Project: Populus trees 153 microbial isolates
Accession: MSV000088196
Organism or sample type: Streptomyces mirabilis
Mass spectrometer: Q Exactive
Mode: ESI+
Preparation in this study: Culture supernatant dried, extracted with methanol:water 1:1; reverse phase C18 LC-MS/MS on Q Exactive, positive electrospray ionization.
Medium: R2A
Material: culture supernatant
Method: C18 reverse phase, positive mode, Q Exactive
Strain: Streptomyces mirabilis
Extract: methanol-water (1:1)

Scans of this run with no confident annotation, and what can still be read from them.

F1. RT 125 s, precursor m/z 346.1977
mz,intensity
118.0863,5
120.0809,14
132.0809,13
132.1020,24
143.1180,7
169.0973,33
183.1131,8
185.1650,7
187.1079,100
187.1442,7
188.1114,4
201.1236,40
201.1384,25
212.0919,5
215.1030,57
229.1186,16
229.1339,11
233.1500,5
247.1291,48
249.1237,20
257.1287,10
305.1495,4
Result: [M+H]+ of C15H27N3O6; a weak lead is Ile-Asp-Val, CCC(C)C(N)C(=O)NC(CC(=O)O)C(=O)NC(C(=O)O)C(C)C or something close to it. (p = 0.51)

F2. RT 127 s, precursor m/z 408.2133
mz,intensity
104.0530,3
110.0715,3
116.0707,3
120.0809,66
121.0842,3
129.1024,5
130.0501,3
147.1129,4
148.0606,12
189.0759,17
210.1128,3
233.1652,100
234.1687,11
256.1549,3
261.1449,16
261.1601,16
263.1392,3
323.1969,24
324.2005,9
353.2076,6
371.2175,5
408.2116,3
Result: [M+H]+ of C20H29N3O6; a weak lead is Phe-Leu-Glu, CC(C)CC(NC(=O)C(N)Cc1ccccc1)C(=O)NC(CCC(=O)O)C(=O)O or something close to it. Class: Polypeptides. (p = 0.52).
Possible structures for C20H29N3O6 [M+H]+ (probability): 0.15 Phe-Leu-Glu, CC(C)CC(NC(=O)C(N)Cc1ccccc1)C(=O)NC(CCC(=O)O)C(=O)O; 0.11 Phe-Ile-Glu, CCC(C)C(NC(=O)C(N)Cc1ccccc1)C(=O)NC(CCC(=O)O)C(=O)O; 0.03 Ile-Phe-Glu, CCC(C)C(N)C(=O)NC(Cc1ccccc1)C(=O)NC(CCC(=O)O)C(=O)O; 0.71 none of these

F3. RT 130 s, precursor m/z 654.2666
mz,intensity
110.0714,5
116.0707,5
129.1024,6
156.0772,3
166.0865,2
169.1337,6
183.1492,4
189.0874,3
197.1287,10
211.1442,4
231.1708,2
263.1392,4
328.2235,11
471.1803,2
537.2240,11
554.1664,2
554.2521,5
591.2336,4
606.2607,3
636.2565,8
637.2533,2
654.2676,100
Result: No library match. Candidate ion formulas, none certain: C34H36N7O7+, score 0.13; C33H40N3O11+, score 0.13. Mass differences fit H2O to 636.2565. Fragments with one fitting formula: 169.1337 C9H17N2O+, 129.1024 C6H13N2O+, 116.0707 C5H10NO2+.

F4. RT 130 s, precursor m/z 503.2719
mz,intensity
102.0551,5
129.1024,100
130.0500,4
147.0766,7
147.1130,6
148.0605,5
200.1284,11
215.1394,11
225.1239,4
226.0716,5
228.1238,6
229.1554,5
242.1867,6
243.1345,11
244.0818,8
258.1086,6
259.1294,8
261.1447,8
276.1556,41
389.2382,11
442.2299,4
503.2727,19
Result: Ion C22H39N4O9+, likely [M+H]+ of C22H38N4O9; structure open. (p = 0.86)

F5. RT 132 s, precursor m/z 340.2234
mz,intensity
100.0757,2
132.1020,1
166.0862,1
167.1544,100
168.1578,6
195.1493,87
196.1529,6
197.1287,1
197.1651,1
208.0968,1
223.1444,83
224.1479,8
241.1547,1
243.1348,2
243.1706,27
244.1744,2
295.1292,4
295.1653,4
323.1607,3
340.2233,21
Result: Tentative composition C17H30N3O4+. (p = 0.78)

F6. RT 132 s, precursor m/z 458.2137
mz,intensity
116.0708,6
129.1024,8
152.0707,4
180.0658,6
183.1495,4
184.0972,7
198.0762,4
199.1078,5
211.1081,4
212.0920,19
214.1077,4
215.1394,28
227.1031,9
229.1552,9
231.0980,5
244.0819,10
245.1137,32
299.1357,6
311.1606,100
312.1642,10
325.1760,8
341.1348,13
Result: Ion C20H32N3O9+, likely [M+H]+ of C20H31N3O9; structure open. A better scan would help confirm this. (p = 0.81)

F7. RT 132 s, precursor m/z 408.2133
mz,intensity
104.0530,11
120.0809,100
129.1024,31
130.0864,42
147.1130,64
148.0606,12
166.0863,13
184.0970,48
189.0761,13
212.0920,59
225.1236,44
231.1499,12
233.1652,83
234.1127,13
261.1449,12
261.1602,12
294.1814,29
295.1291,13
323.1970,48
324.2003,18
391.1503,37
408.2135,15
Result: Ion C20H30N3O6+, likely [M+H]+ of C20H29N3O6; structure open. (p = 0.76).
Possible structures for C20H29N3O6 [M+H]+ (probability): 0.15 Phe-Leu-Glu, CC(C)CC(NC(=O)C(N)Cc1ccccc1)C(=O)NC(CCC(=O)O)C(=O)O; 0.13 Phe-Ile-Glu, CCC(C)C(NC(=O)C(N)Cc1ccccc1)C(=O)NC(CCC(=O)O)C(=O)O; 0.04 Leu-Phe-Glu, CC(C)CC(N)C(=O)NC(Cc1ccccc1)C(=O)NC(CCC(=O)O)C(=O)O; 0.68 none of these

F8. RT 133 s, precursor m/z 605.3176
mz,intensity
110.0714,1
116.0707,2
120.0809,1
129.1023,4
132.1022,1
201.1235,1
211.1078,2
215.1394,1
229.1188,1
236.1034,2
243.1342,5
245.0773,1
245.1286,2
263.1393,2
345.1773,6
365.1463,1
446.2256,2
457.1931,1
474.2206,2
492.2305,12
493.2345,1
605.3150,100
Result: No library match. Formula: undetermined. Fragments with one fitting formula: 129.1023 C6H13N2O+, 116.0707 C5H10NO2+, 110.0714 C5H8N3+.
